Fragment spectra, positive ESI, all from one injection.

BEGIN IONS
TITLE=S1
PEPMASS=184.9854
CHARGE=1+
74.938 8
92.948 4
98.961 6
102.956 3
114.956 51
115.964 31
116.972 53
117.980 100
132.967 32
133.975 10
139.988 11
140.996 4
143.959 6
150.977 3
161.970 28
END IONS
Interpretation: Reads as inorganic or metal-containing ion. Estimated probability 0.80. Retention 7.4 min.

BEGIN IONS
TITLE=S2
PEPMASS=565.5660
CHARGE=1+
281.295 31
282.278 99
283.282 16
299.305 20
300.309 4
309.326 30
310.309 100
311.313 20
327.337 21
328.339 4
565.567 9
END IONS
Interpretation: Peaks explained: 327.337 C20H43N2O+, 310.309 C20H40NO+, 309.326 C20H41N2+, 299.305 C18H39N2O+, 282.278 C18H36NO+, 281.295 C18H37N2+. [M+H]+ of C36H72N2O2; probably N-[2-(hexadecanoylamino)ethyl]octadecanamide, CCCCCCCCCCCCCCCCCC(=O)NCCNC(=O)CCCCCCCCCCCCCCC or a near isomer. Estimated probability 0.73. Retention 7.3 min.
Structure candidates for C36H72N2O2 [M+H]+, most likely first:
73% N-[2-(hexadecanoylamino)ethyl]octadecanamide, CCCCCCCCCCCCCCCCCC(=O)NCCNC(=O)CCCCCCCCCCCCCCC
27% none of these

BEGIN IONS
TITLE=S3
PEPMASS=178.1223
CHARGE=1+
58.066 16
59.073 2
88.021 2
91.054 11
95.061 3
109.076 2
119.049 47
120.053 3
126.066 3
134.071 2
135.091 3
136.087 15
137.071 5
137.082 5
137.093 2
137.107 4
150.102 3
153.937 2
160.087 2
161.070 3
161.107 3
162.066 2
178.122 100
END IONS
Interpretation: Ion formula probably C11H16NO+. This spectrum alone may not be enough to confirm it. Estimated probability 0.84. Retention 7.3 min.

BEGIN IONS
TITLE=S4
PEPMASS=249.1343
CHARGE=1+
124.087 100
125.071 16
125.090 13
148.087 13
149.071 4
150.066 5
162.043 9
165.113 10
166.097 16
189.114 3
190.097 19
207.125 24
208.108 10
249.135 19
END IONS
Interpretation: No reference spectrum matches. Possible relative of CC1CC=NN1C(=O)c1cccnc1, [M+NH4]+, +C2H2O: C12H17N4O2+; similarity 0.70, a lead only. Ranked ion formulas (unconfirmed): C12H17N4O2+ 0.54. Under C12H17N4O2+: assigned ions: 207.125 C10H15N4O+, 124.087 C6H10N3+. Neutral losses: C2H2O to 207.125. Retention 7.3 min.

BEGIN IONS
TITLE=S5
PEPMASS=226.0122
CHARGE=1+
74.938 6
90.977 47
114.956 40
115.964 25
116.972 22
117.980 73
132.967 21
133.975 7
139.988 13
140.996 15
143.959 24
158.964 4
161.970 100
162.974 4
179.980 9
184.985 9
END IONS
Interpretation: Reads as inorganic or metal-containing ion. Estimated probability 0.80. Retention 7.4 min.

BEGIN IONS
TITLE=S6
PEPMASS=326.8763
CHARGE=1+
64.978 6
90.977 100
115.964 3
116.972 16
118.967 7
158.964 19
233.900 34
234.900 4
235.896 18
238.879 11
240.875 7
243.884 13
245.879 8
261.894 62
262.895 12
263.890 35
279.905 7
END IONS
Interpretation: Reads as inorganic or metal-containing ion. Estimated probability 0.80. Retention 7.3 min.

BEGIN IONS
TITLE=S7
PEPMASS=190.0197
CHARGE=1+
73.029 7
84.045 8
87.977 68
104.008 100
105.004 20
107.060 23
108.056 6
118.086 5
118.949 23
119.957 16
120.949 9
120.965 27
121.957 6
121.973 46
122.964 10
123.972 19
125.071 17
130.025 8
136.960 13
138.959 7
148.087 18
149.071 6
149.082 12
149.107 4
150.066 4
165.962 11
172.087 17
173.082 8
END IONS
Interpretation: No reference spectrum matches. Formula: undetermined. Retention 7.4 min.

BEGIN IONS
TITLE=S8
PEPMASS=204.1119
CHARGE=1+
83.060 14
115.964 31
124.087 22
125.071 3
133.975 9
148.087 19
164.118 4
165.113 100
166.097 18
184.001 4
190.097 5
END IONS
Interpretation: Ion formula probably C11H14N3O+. A better scan would help confirm this. Some main peaks are unassigned, so the spectrum may be mixed. Retention 7.4 min.

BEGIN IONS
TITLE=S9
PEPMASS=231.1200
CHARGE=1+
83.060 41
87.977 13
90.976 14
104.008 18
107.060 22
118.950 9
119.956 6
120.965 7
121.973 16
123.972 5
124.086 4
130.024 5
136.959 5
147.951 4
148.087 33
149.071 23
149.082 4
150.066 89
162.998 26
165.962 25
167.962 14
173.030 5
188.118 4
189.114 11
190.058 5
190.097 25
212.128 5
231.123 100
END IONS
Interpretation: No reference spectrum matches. Formula: undetermined. Low-mass fragments fit 107.060 C6H7N2+, 83.060 C4H7N2+. Retention 7.4 min.

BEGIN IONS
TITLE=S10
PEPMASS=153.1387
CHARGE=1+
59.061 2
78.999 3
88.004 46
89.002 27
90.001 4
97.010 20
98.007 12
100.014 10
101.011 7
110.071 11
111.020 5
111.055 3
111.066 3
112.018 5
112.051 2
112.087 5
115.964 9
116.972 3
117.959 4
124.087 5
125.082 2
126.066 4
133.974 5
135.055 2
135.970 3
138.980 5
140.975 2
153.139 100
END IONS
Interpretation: Ion formula probably C9H17N2+. This spectrum alone may not be enough to confirm it. Some main peaks are unassigned, so the spectrum may be mixed. Retention 7.3 min.

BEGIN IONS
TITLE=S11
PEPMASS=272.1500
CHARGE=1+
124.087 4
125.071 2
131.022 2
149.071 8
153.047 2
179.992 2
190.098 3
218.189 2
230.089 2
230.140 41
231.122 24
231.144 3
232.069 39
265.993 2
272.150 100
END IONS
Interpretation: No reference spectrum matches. Formula: undetermined. Neutral losses: C2H2O to 230.140. Low-mass fragments fit 125.071 C6H9N2O+, 124.087 C6H10N3+. Retention 7.2 min.

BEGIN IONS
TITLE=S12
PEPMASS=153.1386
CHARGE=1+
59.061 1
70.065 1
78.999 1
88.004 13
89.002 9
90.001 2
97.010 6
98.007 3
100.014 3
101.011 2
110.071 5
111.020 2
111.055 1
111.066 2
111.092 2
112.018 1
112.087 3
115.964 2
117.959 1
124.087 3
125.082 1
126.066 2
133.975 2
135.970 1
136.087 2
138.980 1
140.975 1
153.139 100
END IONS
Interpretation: Ion formula probably C9H17N2+. This spectrum alone may not be enough to confirm it. Retention 7.5 min.

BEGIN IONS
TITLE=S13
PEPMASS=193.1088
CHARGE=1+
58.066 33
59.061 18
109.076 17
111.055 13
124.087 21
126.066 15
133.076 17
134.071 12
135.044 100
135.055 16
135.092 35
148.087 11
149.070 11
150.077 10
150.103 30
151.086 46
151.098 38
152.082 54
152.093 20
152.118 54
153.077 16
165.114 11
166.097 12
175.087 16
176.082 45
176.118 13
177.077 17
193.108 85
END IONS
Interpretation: Ion formula probably C9H13N4O+. This ion alone may not settle the call. Estimated probability 0.82. Retention 7.4 min.

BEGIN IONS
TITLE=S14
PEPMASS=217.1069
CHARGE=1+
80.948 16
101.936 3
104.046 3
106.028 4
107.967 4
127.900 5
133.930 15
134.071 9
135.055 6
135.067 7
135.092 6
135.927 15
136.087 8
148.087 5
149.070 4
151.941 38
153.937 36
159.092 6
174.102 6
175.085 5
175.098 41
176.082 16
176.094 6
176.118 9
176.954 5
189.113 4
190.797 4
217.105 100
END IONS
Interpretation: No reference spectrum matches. Formula: undetermined. Neutral losses: CO to 189.113, HNCO to 174.102. Low-mass fragments fit 159.092 C10H11N2+, 148.087 C8H10N3+, 136.087 C7H10N3+, 135.092 C8H11N2+. Commonly read as 159.092 (tryptophan immonium), though other structures fit. Retention 7.3 min.

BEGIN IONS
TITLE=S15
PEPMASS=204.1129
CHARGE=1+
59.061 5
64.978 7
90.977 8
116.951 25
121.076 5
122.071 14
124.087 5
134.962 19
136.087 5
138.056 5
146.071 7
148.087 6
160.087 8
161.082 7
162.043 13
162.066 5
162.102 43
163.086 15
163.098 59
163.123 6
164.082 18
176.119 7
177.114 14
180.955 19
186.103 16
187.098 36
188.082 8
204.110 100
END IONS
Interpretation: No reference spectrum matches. Formula: undetermined. Neutral losses: H2O to 186.103, CO to 176.119, C2H2O to 162.102. Low-mass fragments fit 162.102 C9H12N3+, 160.087 C9H10N3+, 148.087 C8H10N3+, 146.071 C8H8N3+, 124.087 C6H10N3+, 121.076 C7H9N2+, 59.061 C2H7N2+. Retention 7.3 min.

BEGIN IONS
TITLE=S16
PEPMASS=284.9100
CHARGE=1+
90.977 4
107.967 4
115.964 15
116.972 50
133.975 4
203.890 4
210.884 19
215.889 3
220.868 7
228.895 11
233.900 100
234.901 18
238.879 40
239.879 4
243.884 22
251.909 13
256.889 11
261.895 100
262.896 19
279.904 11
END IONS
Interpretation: Reads as inorganic or metal-containing ion. Estimated probability 0.80. Retention 7.4 min.

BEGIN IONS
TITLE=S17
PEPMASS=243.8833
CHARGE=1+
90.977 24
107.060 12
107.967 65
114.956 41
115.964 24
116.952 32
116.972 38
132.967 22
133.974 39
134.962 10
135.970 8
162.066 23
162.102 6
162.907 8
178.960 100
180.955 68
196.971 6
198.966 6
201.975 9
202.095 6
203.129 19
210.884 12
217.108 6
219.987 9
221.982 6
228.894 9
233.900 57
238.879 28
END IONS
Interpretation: Reads as inorganic or metal-containing ion. Estimated probability 0.80. Retention 7.3 min.

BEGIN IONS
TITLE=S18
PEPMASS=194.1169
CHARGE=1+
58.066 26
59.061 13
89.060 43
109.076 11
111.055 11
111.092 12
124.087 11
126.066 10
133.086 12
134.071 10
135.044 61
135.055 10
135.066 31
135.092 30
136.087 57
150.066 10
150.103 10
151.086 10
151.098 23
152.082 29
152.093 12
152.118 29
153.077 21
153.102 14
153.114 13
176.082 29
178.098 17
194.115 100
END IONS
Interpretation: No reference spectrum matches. Formula: undetermined. Neutral losses: C3H9N to 135.044. Low-mass fragments fit 135.092 C8H11N2+, 89.060 C4H9O2+, 59.061 C2H7N2+, 58.066 C3H8N+. Commonly read as 89.060 (polyethylene glycol unit), though other structures fit. Retention 7.4 min.

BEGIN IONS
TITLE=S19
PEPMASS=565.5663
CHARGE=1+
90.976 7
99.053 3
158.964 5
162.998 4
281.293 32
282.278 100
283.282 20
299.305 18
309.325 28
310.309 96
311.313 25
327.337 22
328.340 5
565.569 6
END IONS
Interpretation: Assigned ions: 327.337 C20H43N2O+, 310.309 C20H40NO+, 309.325 C20H41N2+, 282.278 C18H36NO+. [M+H]+ of C36H72N2O2; probably N-[2-(hexadecanoylamino)ethyl]octadecanamide, CCCCCCCCCCCCCCCCCC(=O)NCCNC(=O)CCCCCCCCCCCCCCC or a near isomer. Class: Fatty Acyls. Estimated probability 0.73. Retention 7.5 min.
Structure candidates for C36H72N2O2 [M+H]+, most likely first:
73% N-[2-(hexadecanoylamino)ethyl]octadecanamide, CCCCCCCCCCCCCCCCCC(=O)NCCNC(=O)CCCCCCCCCCCCCCC
27% none of these

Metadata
Source: Mus musculus
Mass spectrometer: Q Exactive
Preparation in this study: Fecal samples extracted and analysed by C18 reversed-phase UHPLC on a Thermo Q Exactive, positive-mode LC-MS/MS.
This injection: latitude and longitude as deposited: 42.06 N, 87.67 W; medium: regular chow diet; treatment: control (no sleep disruption); strain: C57BL/6N; time: before sleep disruption; method: C18 RP UHPLC, Q Exactive, positive mode; material: feces
Title: ONR MouseStudy
